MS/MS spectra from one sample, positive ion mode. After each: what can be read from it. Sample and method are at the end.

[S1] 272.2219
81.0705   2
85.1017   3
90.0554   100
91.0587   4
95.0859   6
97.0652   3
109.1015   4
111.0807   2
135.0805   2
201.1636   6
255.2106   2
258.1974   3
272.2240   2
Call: Likely 2-(dodecanoylamino)propanoic acid, CCCCCCCCCCCC(=O)NC(C)C(=O)O or a close isomer (C15H29NO3, [M+H]+). Class: Carboxylic acids and derivatives. Estimated probability 0.82. Observed at 345 s.
Candidates for C15H29NO3 [M+H]+, with the chance of each: 2-(dodecanoylamino)propanoic acid, CCCCCCCCCCCC(=O)NC(C)C(=O)O 0.40; N-Dodecanoyl-N-methylglycine, CCCCCCCCCCCC(=O)N(C)CC(=O)O 0.17; none of these 0.43
Peaks: 90.0554: C3H8NO2+; 95.0859: C7H11+; 201.1636: C15H21+ loss of H9NO3; 272.2240: C15H30NO3+ precursor

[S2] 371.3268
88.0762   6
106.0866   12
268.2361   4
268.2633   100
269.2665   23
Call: Best ion formula, uncertain: C21H43N2O3+. Estimated probability 0.77. Observed at 356 s.
Peaks: 88.0762: C4H10NO+; 106.0866: C4H12NO2+; 268.2633: C17H34NO+

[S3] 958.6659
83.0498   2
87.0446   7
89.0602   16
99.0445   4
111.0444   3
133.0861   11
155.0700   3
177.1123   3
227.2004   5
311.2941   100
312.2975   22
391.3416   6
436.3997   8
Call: Best ion formula, uncertain: C46H97NNaO17+. This ion alone may not settle the call. Estimated probability 0.66. Observed at 359 s.
Peaks: 87.0446: C4H7O2+; 89.0602: C4H9O2+; 133.0861: C6H13O3+; 227.2004: C14H27O2+; 311.2941: C20H39O2+; 391.3416: C22H47O5+

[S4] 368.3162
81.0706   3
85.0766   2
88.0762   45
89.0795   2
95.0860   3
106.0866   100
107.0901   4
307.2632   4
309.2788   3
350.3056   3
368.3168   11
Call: Likely the lipid FA 18:2 amide of diethanolamine (C22H41NO3, [M+H]+). Estimated probability 0.70. Observed at 374 s.
Peaks: 88.0762: C4H10NO+; 106.0866: C4H12NO2+; 368.3168: C22H42NO3+ precursor

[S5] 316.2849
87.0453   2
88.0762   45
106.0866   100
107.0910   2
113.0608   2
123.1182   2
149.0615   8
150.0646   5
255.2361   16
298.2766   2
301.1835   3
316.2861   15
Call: Best ion formula, uncertain: C18H38NO3+. The call may need more than this one scan. Estimated probability 0.65. Observed at 391 s.
Peaks: 88.0762: C4H10NO+; 106.0866: C4H12NO2+; 316.2861: C18H38NO3+ precursor

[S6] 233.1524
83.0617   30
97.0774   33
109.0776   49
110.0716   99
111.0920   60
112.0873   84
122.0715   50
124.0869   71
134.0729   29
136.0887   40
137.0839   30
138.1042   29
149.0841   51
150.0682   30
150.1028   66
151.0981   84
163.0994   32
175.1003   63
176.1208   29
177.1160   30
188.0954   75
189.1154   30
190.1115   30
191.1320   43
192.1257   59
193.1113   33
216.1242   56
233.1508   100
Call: Precursor loses C2H7N to 188.0954. Small ions: 151.0981 C7H11N4+, 150.1028 C8H12N3+, 124.0869 C6H10N3+, 122.0715 C6H8N3+, 111.0920 C6H11N2+, 110.0716 C5H8N3+. Possible markers: 110.0716 (histidine immonium). Observed at 452 s.

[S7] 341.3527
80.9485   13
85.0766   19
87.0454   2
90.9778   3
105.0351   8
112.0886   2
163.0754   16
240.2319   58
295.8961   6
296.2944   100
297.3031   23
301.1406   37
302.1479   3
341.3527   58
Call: Precursor loses C2H7N to 296.2944. Small ions: 85.0766 C4H9N2+. Observed at 463 s.

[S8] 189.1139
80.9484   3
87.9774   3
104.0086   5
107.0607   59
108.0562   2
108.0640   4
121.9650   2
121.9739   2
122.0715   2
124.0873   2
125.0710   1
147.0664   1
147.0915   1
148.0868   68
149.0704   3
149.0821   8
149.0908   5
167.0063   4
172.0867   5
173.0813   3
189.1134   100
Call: Best ion formula, uncertain: C10H13N4+. Estimated probability 0.88. Observed at 465 s.
Peaks: 107.0607: C6H7N2+ loss of C4H6N2; 148.0868: C8H10N3+ loss of C2H3N; 149.0821: C7H9N4+ loss of C3H4; 172.0867: C10H10N3+ loss of NH3; 189.1134: C10H13N4+ precursor

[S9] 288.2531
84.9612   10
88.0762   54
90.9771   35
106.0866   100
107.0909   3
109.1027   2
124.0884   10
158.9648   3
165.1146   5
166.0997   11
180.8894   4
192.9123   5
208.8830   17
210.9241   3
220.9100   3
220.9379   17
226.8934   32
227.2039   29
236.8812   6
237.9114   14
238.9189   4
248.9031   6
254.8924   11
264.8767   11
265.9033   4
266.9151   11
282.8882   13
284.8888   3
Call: Tentatively Lauryl diethanolamide, CCCCCCCCCCCC(=O)N(CCO)CCO or a related isomer (C16H33NO3, [M+H]+). Much of the strong signal is not assigned to this ion. Observed at 520 s.

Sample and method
Listed for the study as a whole: Homo sapiens, environmental samples
MS platform: Orbitrap (Q-Exactive)
Study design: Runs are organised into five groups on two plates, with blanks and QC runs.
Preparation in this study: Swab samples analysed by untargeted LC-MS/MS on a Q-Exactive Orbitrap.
Material: swab
